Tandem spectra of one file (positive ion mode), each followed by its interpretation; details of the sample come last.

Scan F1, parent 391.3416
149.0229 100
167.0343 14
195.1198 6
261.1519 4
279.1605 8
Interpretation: Tentative composition C22H47O5+. This ion alone may not settle the call. Elutes at 2.6 min.

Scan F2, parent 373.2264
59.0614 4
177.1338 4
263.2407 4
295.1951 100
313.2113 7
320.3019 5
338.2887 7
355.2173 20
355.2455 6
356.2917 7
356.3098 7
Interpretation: Tentative formulas, best first: C17H33N4O3S+ (score 0.19, explains 40%). Elutes at 2.3 min.

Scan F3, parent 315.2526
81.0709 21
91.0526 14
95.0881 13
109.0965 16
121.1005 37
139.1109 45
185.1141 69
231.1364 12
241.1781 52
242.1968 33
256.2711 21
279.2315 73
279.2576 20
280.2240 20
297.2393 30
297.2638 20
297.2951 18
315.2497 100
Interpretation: Losses from the precursor: 2 H2O to 279.2315. Elutes at 2.4 min.

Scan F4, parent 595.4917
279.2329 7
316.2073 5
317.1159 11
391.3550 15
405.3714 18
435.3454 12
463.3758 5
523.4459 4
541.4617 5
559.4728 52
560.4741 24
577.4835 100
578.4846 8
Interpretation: Ion C36H67O6+, likely [M+H]+ of C36H66O6; structure open. Elutes at 2.2 min.
Peak assignments: 577.4835 C36H65O5+ (loss of H2O) | 559.4728 C36H63O4+ (loss of 2 H2O) | 541.4617 C36H61O3+ (loss of 3 H2O) | 463.3758 C29H51O4+ (loss of C7H16O2) | 435.3454 C27H47O4+ (loss of C9H20O2) | 405.3714 C27H49O2+ (loss of C9H18O4) | 391.3550 C26H47O2+ | 279.2329 C18H31O2+

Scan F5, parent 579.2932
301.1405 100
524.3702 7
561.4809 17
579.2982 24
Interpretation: Tentative composition C32H44NaO8+. The call may need more than this one scan. Elutes at 2.4 min.
Peak assignments: 579.2982 precursor | 301.1405 C16H22NaO4+

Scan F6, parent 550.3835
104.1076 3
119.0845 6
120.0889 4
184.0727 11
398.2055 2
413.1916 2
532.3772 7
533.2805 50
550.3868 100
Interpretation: Composition C28H57NO7P+; not identified further. Elutes at 2.6 min.

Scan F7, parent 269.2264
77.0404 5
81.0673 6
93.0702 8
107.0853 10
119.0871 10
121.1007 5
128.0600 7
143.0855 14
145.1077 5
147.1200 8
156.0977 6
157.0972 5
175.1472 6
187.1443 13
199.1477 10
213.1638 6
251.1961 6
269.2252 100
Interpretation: Composition C20H29+; not identified further. Elutes at 2.6 min.

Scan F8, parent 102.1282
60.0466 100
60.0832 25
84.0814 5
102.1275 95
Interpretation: Tentative composition C6H16N+. Elutes at 2.4 min.

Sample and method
Organism: Homo sapiens
Study design: Plasma from bariatric weight loss clinic patients with different glycemic status (normoglycemic, pre-diabetic, diabetic) and with or without neuropathy was profiled by untargeted metabolomics. The design allows comparing glycemic groups and neuropathy status.
Clinical group: diabetic
Neuropathy: present
Material: plasma
Method: reversed-phase LC-MS positive mode QTOF
Data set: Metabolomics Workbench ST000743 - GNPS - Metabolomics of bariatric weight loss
